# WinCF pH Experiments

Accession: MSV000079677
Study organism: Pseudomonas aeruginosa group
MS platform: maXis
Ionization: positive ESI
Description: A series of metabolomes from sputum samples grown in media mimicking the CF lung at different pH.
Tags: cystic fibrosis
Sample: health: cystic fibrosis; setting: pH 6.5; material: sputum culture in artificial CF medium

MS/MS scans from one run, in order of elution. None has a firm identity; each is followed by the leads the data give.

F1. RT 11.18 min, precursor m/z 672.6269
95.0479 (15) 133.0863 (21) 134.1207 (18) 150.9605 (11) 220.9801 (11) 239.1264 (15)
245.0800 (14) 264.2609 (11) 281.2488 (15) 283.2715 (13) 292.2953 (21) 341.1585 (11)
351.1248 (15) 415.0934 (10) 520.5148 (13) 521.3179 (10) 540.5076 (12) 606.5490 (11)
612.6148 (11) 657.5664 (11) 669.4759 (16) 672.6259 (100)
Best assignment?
The ion is C42H83NNaO3+. This ion alone may not settle the call.

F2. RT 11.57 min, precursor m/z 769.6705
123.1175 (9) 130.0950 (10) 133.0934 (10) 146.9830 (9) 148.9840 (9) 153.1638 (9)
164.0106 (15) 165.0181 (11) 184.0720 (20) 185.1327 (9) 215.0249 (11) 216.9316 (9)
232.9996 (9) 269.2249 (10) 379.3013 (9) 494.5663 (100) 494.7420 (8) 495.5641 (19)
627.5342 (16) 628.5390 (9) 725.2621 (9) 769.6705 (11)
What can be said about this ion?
Small ions: 153.1638 C11H21+, 123.1175 C9H15+.

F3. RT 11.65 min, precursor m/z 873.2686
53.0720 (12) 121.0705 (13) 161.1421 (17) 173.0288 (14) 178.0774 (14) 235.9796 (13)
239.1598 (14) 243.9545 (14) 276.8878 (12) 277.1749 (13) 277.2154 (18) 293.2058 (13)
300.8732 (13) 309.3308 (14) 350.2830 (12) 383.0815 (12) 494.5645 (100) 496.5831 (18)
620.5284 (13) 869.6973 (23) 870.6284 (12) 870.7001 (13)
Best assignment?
Unknown.

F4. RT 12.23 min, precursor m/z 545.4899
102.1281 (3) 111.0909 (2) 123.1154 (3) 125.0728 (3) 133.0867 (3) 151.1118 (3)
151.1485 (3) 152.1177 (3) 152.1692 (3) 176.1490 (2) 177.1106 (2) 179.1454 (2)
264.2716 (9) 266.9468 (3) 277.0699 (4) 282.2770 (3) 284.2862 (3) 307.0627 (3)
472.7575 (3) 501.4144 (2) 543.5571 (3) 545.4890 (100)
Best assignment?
Small ions: 152.1177 C8H14N3+, 151.1485 C11H19+, 133.0867 C6H13O3+, 111.0909 C6H11N2+, 102.1281 C6H16N+.

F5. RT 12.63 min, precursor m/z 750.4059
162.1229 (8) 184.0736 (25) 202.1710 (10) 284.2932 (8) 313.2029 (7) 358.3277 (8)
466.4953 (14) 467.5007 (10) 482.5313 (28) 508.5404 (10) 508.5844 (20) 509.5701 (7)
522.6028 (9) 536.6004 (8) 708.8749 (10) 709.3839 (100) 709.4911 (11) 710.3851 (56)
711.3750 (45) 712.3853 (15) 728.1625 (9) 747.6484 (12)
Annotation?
Small ions: 162.1229 C6H16N3O2+.

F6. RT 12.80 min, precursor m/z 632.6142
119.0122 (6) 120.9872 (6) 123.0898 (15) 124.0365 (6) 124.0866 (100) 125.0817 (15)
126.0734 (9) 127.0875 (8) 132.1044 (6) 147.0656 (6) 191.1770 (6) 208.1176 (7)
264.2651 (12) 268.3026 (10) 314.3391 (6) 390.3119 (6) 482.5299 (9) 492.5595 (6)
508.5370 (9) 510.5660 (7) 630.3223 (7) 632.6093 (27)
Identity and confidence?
Small ions: 127.0875 C6H11N2O+, 125.0817 C5H9N4+.

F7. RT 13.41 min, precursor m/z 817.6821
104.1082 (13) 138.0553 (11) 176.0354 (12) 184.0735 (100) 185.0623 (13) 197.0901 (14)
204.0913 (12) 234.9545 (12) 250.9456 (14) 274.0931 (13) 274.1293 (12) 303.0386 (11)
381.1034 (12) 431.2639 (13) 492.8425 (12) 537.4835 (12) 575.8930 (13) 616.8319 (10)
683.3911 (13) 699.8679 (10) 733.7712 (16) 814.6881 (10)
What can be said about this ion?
Ion formula probably C46H94N2O7P+. A better scan would help confirm this.
